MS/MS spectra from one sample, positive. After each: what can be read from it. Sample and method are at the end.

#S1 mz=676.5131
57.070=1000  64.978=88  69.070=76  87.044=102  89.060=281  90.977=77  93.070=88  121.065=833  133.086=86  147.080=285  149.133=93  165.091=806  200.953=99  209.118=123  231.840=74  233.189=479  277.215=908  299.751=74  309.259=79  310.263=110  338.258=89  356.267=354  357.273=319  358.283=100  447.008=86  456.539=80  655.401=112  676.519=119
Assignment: Best ion formula, uncertain: C40H70NO7+. Observed at 9.2 min.
Peaks: 676.519: C40H70NO7+ precursor | 277.215: C18H29O2+ | 233.189: C16H25O+ | 209.118: C12H17O3+ | 165.091: C10H13O2+ | 149.133: C11H17+ | 147.080: C10H11O+ | 121.065: C8H9O+ | 93.070: C7H9+ | 87.044: C4H7O2+ | 69.070: C5H9+ | 57.070: C4H9+

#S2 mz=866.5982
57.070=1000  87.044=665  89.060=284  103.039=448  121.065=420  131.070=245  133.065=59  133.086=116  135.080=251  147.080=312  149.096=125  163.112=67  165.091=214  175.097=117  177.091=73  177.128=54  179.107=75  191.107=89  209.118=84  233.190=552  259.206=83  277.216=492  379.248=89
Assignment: By mass alone: 163.112 C11H15O+, 149.096 C10H13O+, 135.080 C9H11O+, 133.086 C6H13O3+, 131.070 C6H11O3+, 121.065 C8H9O+, 103.039 C4H7O3+, 89.060 C4H9O2+, 87.044 C4H7O2+, 57.070 C4H9+. Observed at 9.0 min.

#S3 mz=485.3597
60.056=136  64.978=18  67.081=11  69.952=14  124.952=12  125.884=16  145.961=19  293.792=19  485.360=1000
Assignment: Best ion formula, uncertain: C26H49N2O6+. Another ion of the same compound would help confirm this. Observed at 9.0 min.

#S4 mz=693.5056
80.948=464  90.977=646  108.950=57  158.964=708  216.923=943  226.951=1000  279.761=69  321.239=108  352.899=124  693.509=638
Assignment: Reads as inorganic or metal-containing ion. Observed at 9.2 min.

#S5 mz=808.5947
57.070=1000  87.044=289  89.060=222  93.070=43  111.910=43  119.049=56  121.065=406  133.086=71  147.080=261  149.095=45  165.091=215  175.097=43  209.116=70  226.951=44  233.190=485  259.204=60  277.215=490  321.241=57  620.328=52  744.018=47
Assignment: By mass alone: 121.065 C8H9O+, 89.060 C4H9O2+, 87.044 C4H7O2+, 57.070 C4H9+. Observed at 9.1 min.

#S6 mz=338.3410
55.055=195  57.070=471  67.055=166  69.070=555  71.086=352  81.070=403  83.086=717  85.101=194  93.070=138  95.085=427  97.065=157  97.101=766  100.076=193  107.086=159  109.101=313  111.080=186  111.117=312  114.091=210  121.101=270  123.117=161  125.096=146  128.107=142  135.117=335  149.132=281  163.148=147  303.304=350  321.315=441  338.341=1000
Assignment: Likely formula C22H43NO ([M+H]+, ion C22H44NO+). Class: Fatty Acyls. Observed at 9.0 min.
Peaks: 338.341: C22H44NO+ precursor | 321.315: C22H41O+ (loss of NH3) | 303.304: C22H39+ (loss of H2O + NH3) | 163.148: C12H19+ (loss of C10H25NO) | 149.132: C11H17+ (loss of C11H27NO) | 135.117: C10H15+ | 128.107: C7H14NO+ | 125.096: C8H13O+ | 123.117: C9H15+ | 121.101: C9H13+ | 114.091: C6H12NO+ | 111.117: C8H15+ | 111.080: C7H11O+ | 109.101: C8H13+ | 107.086: C8H11+ | 100.076: C5H10NO+ | 97.101: C7H13+ | 97.065: C6H9O+ | 95.085: C7H11+ | 93.070: C7H9+ | 85.101: C6H13+ | 83.086: C6H11+ | 81.070: C6H9+ | 71.086: C5H11+ | 69.070: C5H9+ | 67.055: C5H7+ | 57.070: C4H9+ | 55.055: C4H7+

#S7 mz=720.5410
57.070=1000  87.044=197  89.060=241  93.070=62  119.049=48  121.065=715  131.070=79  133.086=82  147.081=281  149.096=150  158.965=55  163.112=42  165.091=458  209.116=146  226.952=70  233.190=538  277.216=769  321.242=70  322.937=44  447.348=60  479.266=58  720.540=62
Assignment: Best ion formula, uncertain: C42H74NO8+. Observed at 9.2 min.
Peaks: 720.540: C42H74NO8+ precursor | 479.266: C26H39O8+ | 447.348: C28H47O4+ | 321.242: C20H33O3+ | 277.216: C18H29O2+ | 233.190: C16H25O+ | 209.116: C12H17O3+ | 165.091: C10H13O2+ | 163.112: C11H15O+ | 149.096: C10H13O+ | 147.081: C10H11O+ | 131.070: C6H11O3+ | 121.065: C8H9O+ | 119.049: C8H7O+ | 93.070: C7H9+ | 87.044: C4H7O2+ | 57.070: C4H9+

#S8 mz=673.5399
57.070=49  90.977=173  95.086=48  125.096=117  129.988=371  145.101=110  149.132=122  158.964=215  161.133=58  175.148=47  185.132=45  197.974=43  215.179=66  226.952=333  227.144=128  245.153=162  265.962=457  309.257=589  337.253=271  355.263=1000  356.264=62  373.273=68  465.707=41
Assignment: Likely formula C42H72O6 ([M+H]+, ion C42H73O6+). Class: Steroids and steroid derivatives. Observed at 9.2 min.
Peaks: 373.273: C24H37O3+ | 355.263: C24H35O2+ | 337.253: C24H33O+ | 309.257: C23H33+ | 245.153: C16H21O2+ | 227.144: C16H19O+ | 215.179: C16H23+ | 185.132: C14H17+ | 175.148: C13H19+ | 161.133: C12H17+ | 149.132: C11H17+ | 145.101: C11H13+ | 125.096: C8H13O+ | 95.086: C7H11+ | 57.070: C4H9+

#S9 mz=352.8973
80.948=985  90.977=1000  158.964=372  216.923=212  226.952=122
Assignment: Reads as inorganic or metal-containing ion. Observed at 9.0 min.

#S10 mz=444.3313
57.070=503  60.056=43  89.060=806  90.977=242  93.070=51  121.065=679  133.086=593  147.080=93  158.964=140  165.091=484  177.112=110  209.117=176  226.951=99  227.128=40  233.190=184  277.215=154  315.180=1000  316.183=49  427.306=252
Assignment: Likely CC(C)(C)CC(C)(C)c1ccc(OCCOCCOCCOCCOCCO)cc1 (C24H42O6, [M+NH4]+). Class: Benzene and substituted derivatives. Observed at 9.0 min.
Peaks: 427.306: C24H43O6+ (loss of NH3) | 315.180: C16H27O6+ (piece *c1ccc(OCCOCCOCCOCCOCCO)cc1) | 233.190: C16H25O+ (piece *CCOc1ccc(C(C)(C)CC(C)(C)C)cc1) | 227.128: C12H19O4+ | 209.117: C12H17O3+ | 165.091: C10H13O2+ | 147.080: C10H11O+ | 121.065: C8H9O+ | 93.070: C7H9+ | 57.070: C4H9+ (piece *C(C)(C)C)
Candidates for C24H42O6 [M+NH4]+, with the chance of each: CC(C)(C)CC(C)(C)c1ccc(OCCOCCOCCOCCOCCO)cc1, p=76% | other, p=24%

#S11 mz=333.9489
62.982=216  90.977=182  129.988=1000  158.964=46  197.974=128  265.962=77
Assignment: Reads as inorganic or metal-containing ion. Observed at 9.1 min.

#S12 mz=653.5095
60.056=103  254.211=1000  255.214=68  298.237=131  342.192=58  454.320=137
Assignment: Likely formula C37H65NO7 ([M+NH4]+, ion C37H69N2O7+). Class: Carboxylic acids and derivatives. Observed at 9.0 min.
Peaks: 342.192: C17H28NO6+ | 298.237: C17H32NO3+ | 254.211: C15H28NO2+
Candidates for C37H65NO7 [M+NH4]+, with the chance of each: CCCCCCCCCCCC(=O)N(C)CC(=O)OCCOCCOCCOCCOc1ccc(C(C)(C)CC(C)(C)C)cc1 (in silico), p=18% | other, p=82%

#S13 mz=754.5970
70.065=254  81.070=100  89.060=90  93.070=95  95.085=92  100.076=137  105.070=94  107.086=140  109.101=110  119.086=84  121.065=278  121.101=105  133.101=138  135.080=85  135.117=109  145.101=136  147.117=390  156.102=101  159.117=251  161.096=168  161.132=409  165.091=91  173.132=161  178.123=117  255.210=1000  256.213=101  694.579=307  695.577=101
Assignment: Tentative formulas, best first: C47H80NO6+, score 0.80. Assuming C47H80NO6+: fragment formulas: 694.579 C45H76NO4+, 255.210 C19H27+, 178.123 C11H16NO+, 173.132 C13H17+, 165.091 C10H13O2+, 161.132 C12H17+, 161.096 C11H13O+, 159.117 C12H15+, 156.102 C8H14NO2+, 147.117 C11H15+, 145.101 C11H13+, 135.117 C10H15+, 135.080 C9H11O+, 133.101 C10H13+, 121.101 C9H13+, 121.065 C8H9O+, 119.086 C9H11+, 109.101 C8H13+, 107.086 C8H11+, 105.070 C8H9+, 95.085 C7H11+, 93.070 C7H9+, 81.070 C6H9+. Precursor loses C2H4O2 to 694.579. Observed at 9.1 min.

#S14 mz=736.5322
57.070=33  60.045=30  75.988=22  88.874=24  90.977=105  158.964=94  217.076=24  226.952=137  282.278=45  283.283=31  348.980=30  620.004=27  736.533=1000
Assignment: Ion formula C40H75NNaO9+; adduct and structure open. Another ion of the same compound would help confirm this. Observed at 9.0 min.

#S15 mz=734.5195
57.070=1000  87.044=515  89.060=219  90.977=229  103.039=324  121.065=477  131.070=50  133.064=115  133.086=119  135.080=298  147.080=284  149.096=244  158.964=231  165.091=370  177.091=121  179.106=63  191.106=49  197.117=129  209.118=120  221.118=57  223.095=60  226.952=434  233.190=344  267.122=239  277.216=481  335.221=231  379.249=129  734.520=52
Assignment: Best ion formula, uncertain: C42H72NO9+. Observed at 9.1 min.
Peaks: 734.520: C42H72NO9+ precursor | 379.249: C22H35O5+ | 335.221: C20H31O4+ | 277.216: C18H29O2+ | 267.122: C14H19O5+ | 233.190: C16H25O+ | 221.118: C13H17O3+ | 209.118: C12H17O3+ | 197.117: C11H17O3+ | 191.106: C12H15O2+ | 179.106: C11H15O2+ | 177.091: C11H13O2+ | 165.091: C10H13O2+ | 149.096: C10H13O+ | 147.080: C10H11O+ | 135.080: C9H11O+ | 133.064: C9H9O+ | 131.070: C6H11O3+ | 121.065: C8H9O+ | 103.039: C4H7O3+ | 87.044: C4H7O2+ | 57.070: C4H9+

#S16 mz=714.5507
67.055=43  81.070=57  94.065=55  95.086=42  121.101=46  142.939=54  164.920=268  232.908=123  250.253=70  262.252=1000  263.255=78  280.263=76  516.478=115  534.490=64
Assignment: Tentatively the lipid HexCer 34:2;O3 (C40H75NO9, [M+H]+). Observed at 9.0 min.
Peaks: 534.490: C34H64NO3+ (loss of C6H12O6) | 516.478: C34H62NO2+ (loss of C6H14O7) | 280.263: C18H34NO+ | 262.252: C18H32N+ | 250.253: C17H32N+ | 121.101: C9H13+ | 95.086: C7H11+ | 94.065: C6H8N+ | 81.070: C6H9+ | 67.055: C5H7+

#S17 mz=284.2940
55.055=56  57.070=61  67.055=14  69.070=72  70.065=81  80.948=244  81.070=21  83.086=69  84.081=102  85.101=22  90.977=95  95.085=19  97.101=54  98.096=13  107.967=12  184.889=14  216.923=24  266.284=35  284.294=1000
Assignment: Likely formula C18H37NO ([M+H]+, ion C18H38NO+). Observed at 9.0 min.
Peaks: 284.294: C18H38NO+ precursor | 266.284: C18H36N+ (loss of H2O) | 98.096: C6H12N+ (loss of C12H26O) | 97.101: C7H13+ (loss of C11H25NO) | 95.085: C7H11+ (loss of C11H27NO) | 85.101: C6H13+ (loss of C12H25NO) | 84.081: C5H10N+ | 83.086: C6H11+ | 81.070: C6H9+ | 70.065: C4H8N+ | 69.070: C5H9+ | 67.055: C5H7+ | 57.070: C4H9+ | 55.055: C4H7+

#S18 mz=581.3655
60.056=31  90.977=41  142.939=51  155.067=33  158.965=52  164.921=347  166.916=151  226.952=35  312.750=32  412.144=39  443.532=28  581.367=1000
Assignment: Ion formula C30H54NaO9+; adduct and structure open. Another ion of the same compound would help confirm this. Observed at 9.0 min.

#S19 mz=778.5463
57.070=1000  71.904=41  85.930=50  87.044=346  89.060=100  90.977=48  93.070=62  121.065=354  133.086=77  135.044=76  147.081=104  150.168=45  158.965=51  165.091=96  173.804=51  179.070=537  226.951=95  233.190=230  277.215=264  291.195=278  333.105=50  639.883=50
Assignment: By mass alone: 133.086 C6H13O3+, 121.065 C8H9O+, 93.070 C7H9+, 89.060 C4H9O2+, 87.044 C4H7O2+, 57.070 C4H9+. Observed at 9.0 min.

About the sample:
Source: Homo sapiens
Acquired on: Q Exactive
Study design: Human stool samples were stored either dry or in buffer to optimise fecal metabolomics sample handling. Paired samples from the same specimens were compared between the two storage conditions, alongside blanks, washes and standard mixes.
Preparation in this study: Fecal samples (200 mg in 1 ml) extracted and analysed by C18 reversed-phase UHPLC on a Thermo Q Exactive in positive mode.
Method: C18 RP UHPLC positive, Q Exactive
Treatment: stored in buffer
Material: stool
Data set: Neurogerm Core buffer-stored samples.
Repository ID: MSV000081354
